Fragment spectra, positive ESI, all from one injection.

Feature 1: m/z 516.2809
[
m/z 81.0705 I 5 <C6H9+>
m/z 84.0813 I 100 <C5H10N+>
m/z 93.0704 I 3
m/z 95.0859 I 3
m/z 100.1125 I 6 <C6H14N+>
m/z 107.0860 I 4
m/z 109.0651 I 8 <C7H9O+>
m/z 126.0915 I 48 <C7H12NO+>
m/z 144.1018 I 6 <C7H14NO2+>
m/z 149.1325 I 4 <C11H17+>
m/z 167.1428 I 4 <C11H19O+>
m/z 186.1119 I 2
m/z 188.0919 I 4
m/z 252.1232 I 6 <C13H18NO4+>
m/z 270.1333 I 16 <C13H20NO5+>
m/z 288.1439 I 26 <C13H22NO6+>
m/z 306.1538 I 8 <C13H24NO7+>
m/z 314.1229 I 7 <C14H20NO7+>
m/z 332.1339 I 14 <C14H22NO8+>
m/z 350.1461 I 3
m/z 472.2899 I 6 <C24H42NO8+ (loss of CO2)>
m/z 498.2710 I 3
m/z 516.2817 I 7 <C25H42NO10+ precursor>
]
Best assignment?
Best ion formula, uncertain: C25H42NO10+. This scan alone may not settle the call. (p = 0.79). Observed at 306 s.

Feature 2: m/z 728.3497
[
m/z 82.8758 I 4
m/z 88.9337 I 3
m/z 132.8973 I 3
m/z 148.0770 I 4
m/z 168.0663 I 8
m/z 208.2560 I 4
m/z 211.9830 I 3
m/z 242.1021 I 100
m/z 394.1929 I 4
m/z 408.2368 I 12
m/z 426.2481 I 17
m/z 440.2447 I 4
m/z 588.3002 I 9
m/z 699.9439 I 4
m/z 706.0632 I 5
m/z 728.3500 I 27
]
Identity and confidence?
Candidate ion formulas, none certain: C35H54NO15+ (score 0.64, explains 68%). If right, neutral C35H50O15, [M+NH4]+. Under C35H54NO15+: assigned ions: 588.3002 C28H46NO12+, 426.2481 C22H36NO7+, 408.2368 C22H34NO6+, 242.1021 C11H16NO5+, 168.0663 C8H10NO3+. Observed at 312 s.

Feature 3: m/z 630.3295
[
m/z 86.0969 I 6 <C5H12N+>
m/z 130.0652 I 5 <C9H8N+>
m/z 144.0807 I 8 <C10H10N+>
m/z 168.0809 I 8 <C12H10N+>
m/z 170.0600 I 11 <C11H8NO+>
m/z 184.1121 I 21 <C13H14N+>
m/z 186.1277 I 75 <C13H16N+>
m/z 187.1234 I 3
m/z 190.0865 I 4
m/z 196.1122 I 31 <C14H14N+>
m/z 212.1071 I 7 <C14H14NO+>
m/z 213.1386 I 52 <C14H17N2+>
m/z 220.0964 I 4
m/z 224.1069 I 100 <C15H14NO+>
m/z 249.1230 I 20 <C13H17N2O3+>
m/z 252.1740 I 3
m/z 319.1429 I 7
m/z 354.1813 I 4 <C20H24N3O3+>
m/z 362.2067 I 17 <C19H28N3O4+>
m/z 372.1912 I 10 <C20H26N3O4+>
m/z 382.1752 I 9 <C21H24N3O4+>
m/z 390.2021 I 57 <C20H28N3O5+>
m/z 400.1866 I 76 <C21H26N3O5+>
m/z 428.1817 I 47 <C22H26N3O6+>
m/z 484.2439 I 5 <C26H34N3O6+>
m/z 559.2549 I 4 <C31H35N4O6+ (loss of C4H9N)>
m/z 613.3026 I 24 <C35H41N4O6+ (loss of NH3)>
m/z 630.3330 I 12 <C35H44N5O6+ precursor>
]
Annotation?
C35H44N5O6+; most likely C35H43N5O6 as [M+H]+. No structure assigned. (p = 0.72). Observed at 328 s.

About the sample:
Species: Microsorum musifolium
Mass spectrometer: Orbitrap Fusion
Material: leaf
Setting: botanical garden, adult live plants
Data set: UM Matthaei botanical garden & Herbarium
